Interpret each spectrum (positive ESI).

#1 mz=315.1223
m/z 105.034,16 [C7H5O+] 149.060,100 [C9H9O2+ loss of C9H10O3] 150.063,11.
Likely Diethylene glycol dibenzoate, O=C(OCCOCCOC(=O)c1ccccc1)c1ccccc1 or a close isomer (C18H18O5, [M+H]+). tR 3 s.
Possible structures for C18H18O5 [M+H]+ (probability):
- Diethylene glycol dibenzoate, O=C(OCCOCCOC(=O)c1ccccc1)c1ccccc1 (42%)
- none of these (58%)

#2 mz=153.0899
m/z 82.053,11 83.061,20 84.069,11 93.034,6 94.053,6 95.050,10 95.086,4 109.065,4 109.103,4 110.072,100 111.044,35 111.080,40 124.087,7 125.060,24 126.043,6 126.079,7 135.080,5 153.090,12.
Precursor loses C2H4 to 125.060, C2H2O to 111.080, C3H6 to 111.044. By mass alone: 125.060 C7H9O2+, 124.087 C6H10N3+, 111.044 C6H7O2+, 110.072 C5H8N3+, 95.050 C6H7O+, 93.034 C6H5O+, 83.061 C4H7N2+. Often a marker: 110.072 (histidine immonium); isomers are possible. No confident formula. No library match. tR 3 s.

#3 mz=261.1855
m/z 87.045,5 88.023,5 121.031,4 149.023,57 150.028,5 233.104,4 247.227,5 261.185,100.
Tentative composition C17H25O2+. This scan alone may not settle the call. tR 6 s.

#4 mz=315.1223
m/z 105.034,21 [C7H5O+] 149.060,100 [C9H9O2+ loss of C9H10O3] 150.063,13.
Likely Diethylene glycol dibenzoate, O=C(OCCOCCOC(=O)c1ccccc1)c1ccccc1 or a close isomer (C18H18O5, [M+H]+). tR 8 s.
Possible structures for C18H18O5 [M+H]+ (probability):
- Diethylene glycol dibenzoate, O=C(OCCOCCOC(=O)c1ccccc1)c1ccccc1 (42%)
- none of these (58%)

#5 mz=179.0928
m/z 91.056,3 95.050,5 [C6H7O+ loss of C2H4N4] 95.061,27 [C5H7N2+ loss of C3H4N2O] 105.071,3 107.087,3 110.073,3 119.049,7 120.056,4 [C6H6N3+ loss of C2H5NO] 121.067,3 135.082,3 137.061,3 137.082,100 [C6H9N4+ loss of C2H2O] 138.086,7 147.044,14 [C7H5N3O+•] 161.060,4 161.084,3 163.077,3 179.095,15 [C8H11N4O+ precursor].
Tentative composition C8H11N4O+. This scan alone may not settle the call. tR 8 s.

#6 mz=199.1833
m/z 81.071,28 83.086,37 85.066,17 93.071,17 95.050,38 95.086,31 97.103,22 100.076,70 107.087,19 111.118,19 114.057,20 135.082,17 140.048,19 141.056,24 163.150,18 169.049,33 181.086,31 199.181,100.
No confident formula. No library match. tR 10 s.

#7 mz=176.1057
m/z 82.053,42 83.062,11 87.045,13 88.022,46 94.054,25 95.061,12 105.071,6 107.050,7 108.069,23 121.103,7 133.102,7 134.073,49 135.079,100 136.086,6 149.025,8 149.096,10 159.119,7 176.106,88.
No confident formula. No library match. tR 10 s.

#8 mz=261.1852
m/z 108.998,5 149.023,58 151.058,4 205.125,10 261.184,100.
Tentative composition C17H25O2+. This scan alone may not settle the call. tR 11 s.

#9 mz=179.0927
m/z 91.056,6 93.071,6 95.051,8 95.061,20 [C5H7N2+ loss of C3H4N2O] 95.086,5 105.071,7 107.087,6 119.049,15 119.087,6 121.066,7 133.103,6 135.082,7 137.082,100 [C6H9N4+ loss of C2H2O] 138.087,7 147.044,27 [C7H5N3O+•] 161.061,6 163.077,6 179.095,21 [C8H11N4O+ precursor].
Tentative composition C8H11N4O+. This scan alone may not settle the call. tR 14 s.

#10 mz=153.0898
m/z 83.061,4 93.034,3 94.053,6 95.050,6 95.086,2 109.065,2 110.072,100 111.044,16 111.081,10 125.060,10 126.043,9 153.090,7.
C9H13O2+; most likely C9H12O2 as [M+H]+. No structure assigned. tR 14 s.

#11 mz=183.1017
m/z 81.071,35 [C6H9+ loss of C4H6O3] 83.086,32 [C6H11+ loss of C4H4O3] 95.050,66 [C6H7O+ loss of C4H8O2] 95.086,67 [C7H11+ loss of C3H4O3] 97.065,26 [C6H9O+ loss of C4H6O2] 97.102,29 [C7H13+ loss of C3H2O3] 99.044,34 [C5H7O2+ loss of C5H8O] 109.103,25 123.044,81 [C7H7O2+ loss of C3H8O] 123.081,52 [C8H11O+ loss of C2H4O2] 125.060,74 [C7H9O2+ loss of C3H6O] 137.098,28 153.055,63 [C8H9O3+ loss of C2H6] 155.070,34 [C8H11O3+ loss of C2H4] 165.091,42 [C10H13O2+ loss of H2O] 169.050,33 170.057,100 183.102,30 [C10H15O3+ precursor].
C10H15O3+; most likely C10H14O3 as [M+H]+. No structure assigned. tR 17 s.

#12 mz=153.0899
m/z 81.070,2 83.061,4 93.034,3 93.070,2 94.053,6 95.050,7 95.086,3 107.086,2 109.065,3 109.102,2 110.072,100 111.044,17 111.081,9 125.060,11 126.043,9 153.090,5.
C9H13O2+; most likely C9H12O2 as [M+H]+. No structure assigned. tR 19 s.

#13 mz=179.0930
m/z 91.056,8 93.071,7 95.051,12 95.061,24 [C5H7N2+ loss of C3H4N2O] 105.034,6 105.071,7 107.087,8 119.049,15 121.066,11 121.102,6 135.082,10 137.061,10 137.082,100 [C6H9N4+ loss of C2H2O] 138.087,7 147.044,30 [C7H5N3O+•] 161.062,9 163.077,8 179.093,19 [C8H11N4O+ precursor].
Tentative composition C8H11N4O+. This scan alone may not settle the call. tR 20 s.

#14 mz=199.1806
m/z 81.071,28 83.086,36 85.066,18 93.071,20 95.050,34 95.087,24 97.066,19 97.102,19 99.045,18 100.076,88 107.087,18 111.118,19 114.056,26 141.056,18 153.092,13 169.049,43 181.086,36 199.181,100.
Tentative composition C11H23N2O+. Another ion of the same compound would help confirm this. tR 21 s.

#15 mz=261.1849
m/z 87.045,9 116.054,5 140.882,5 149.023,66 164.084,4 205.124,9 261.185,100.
Tentative composition C17H25O2+. This scan alone may not settle the call. tR 23 s.

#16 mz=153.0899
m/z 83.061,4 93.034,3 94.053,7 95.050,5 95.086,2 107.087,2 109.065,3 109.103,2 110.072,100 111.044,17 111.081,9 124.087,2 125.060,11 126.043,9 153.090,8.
C9H13O2+; most likely C9H12O2 as [M+H]+. No structure assigned. tR 25 s.

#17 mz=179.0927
m/z 91.055,13 93.071,10 95.051,12 95.061,27 [C5H7N2+ loss of C3H4N2O] 99.045,4 107.086,7 119.049,25 121.066,8 121.103,4 123.045,8 133.066,7 133.102,4 135.082,14 137.082,100 [C6H9N4+ loss of C2H2O] 147.044,41 [C7H5N3O+•] 161.062,9 163.077,4 179.093,18 [C8H11N4O+ precursor].
Tentative composition C8H11N4O+. This scan alone may not settle the call. tR 25 s.

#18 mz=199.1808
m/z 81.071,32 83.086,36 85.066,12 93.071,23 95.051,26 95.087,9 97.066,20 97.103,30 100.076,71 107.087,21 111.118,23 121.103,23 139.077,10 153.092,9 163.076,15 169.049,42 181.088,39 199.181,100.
Tentative composition C11H23N2O+. Another ion of the same compound would help confirm this. tR 26 s.

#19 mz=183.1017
m/z 81.071,37 [C6H9+ loss of C4H6O3] 83.087,24 95.050,66 [C6H7O+ loss of C4H8O2] 95.086,53 [C7H11+ loss of C3H4O3] 97.103,24 99.044,43 [C5H7O2+ loss of C5H8O] 109.103,22 123.044,76 [C7H7O2+ loss of C3H8O] 123.081,38 [C8H11O+ loss of C2H4O2] 125.060,85 [C7H9O2+ loss of C3H6O] 137.096,31 [C9H13O+ loss of CH2O2] 140.048,22 153.055,61 [C8H9O3+ loss of C2H6] 155.070,26 [C8H11O3+ loss of C2H4] 165.091,43 [C10H13O2+ loss of H2O] 169.052,27 170.057,100 183.102,28 [C10H15O3+ precursor].
C10H15O3+; most likely C10H14O3 as [M+H]+. No structure assigned. tR 27 s.

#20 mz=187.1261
m/z 81.071,5 [C6H9+ loss of C3H10N2S] 83.086,33 [C6H11+ loss of C3H8N2S] 88.022,100 [C3H6NS+ loss of C6H13N] 90.019,4 95.087,5 [C7H11+ loss of C2H8N2S] 99.082,4 187.126,54 [C9H19N2S+ precursor].
[M+H]+ of C9H18N2S; best candidate, uncertain: 3-cyclohexyl-1,1-dimethylthiourea, CN(C)C(=S)NC1CCCCC1. tR 29 s.
Possible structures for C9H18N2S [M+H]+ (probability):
- 3-cyclohexyl-1,1-dimethylthiourea, CN(C)C(=S)NC1CCCCC1 (65%)
- none of these (35%)

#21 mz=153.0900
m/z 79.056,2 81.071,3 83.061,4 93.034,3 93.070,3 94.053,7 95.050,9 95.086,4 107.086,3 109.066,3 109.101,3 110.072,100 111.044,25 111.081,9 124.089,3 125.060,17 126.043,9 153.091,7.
C9H13O2+; most likely C9H12O2 as [M+H]+. No structure assigned. tR 30 s.

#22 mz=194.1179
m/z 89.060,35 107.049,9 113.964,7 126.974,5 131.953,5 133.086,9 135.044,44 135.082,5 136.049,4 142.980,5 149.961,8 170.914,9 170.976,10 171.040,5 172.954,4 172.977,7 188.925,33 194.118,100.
Ion formula C11H16NO2+; adduct and structure open. tR 31 s.

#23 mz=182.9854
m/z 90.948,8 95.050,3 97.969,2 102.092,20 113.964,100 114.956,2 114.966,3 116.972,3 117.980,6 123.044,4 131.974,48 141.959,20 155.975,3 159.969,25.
Likely inorganic or metal-containing ion. tR 33 s.

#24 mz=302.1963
m/z 81.071,6 [C6H9+] 84.082,4 85.066,2 102.092,94 [C5H12NO+] 103.095,6 123.117,23 [C9H15+ loss of C6H13NO5] 124.122,3 128.108,4 145.049,7 [C6H9O4+ loss of C9H19NO] 162.076,8 [C6H12NO4+ loss of C9H16O] 184.171,2 202.107,28 [C9H16NO4+ loss of C6H12O] 203.114,3 226.896,3 302.196,100 [C15H28NO5+ precursor].
[M+H]+ of C15H27NO5; best candidate, uncertain: CC1(C)CC(OC(=O)CCC(=O)O)CC(C)(C)N1CCO. tR 33 s.
Possible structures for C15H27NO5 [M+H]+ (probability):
- CC1(C)CC(OC(=O)CCC(=O)O)CC(C)(C)N1CCO (63%)
- CC1(C)CC(O)CC(C)(C)N1CCOC(=O)CCC(=O)O (5%)
- CCON1C(C)(C)CC(OC(=O)CCC(=O)O)CC1(C)C (4%)
- CC(O)N1C(C)(C)CC(OC(=O)CCC(=O)O)CC1(C)C (3%)
- none of these (25%)

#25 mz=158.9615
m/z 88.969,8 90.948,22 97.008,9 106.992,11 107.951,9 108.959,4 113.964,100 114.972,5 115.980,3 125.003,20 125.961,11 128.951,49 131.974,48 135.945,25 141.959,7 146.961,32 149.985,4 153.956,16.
Likely inorganic or metal-containing ion. tR 33 s.

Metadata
Listed for the study as a whole: Homo sapiens, environmental samples
Instrument: Orbitrap (Q-Exactive)
Preparation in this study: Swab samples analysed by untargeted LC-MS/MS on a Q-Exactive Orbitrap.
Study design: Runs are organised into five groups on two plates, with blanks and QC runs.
Material: swab
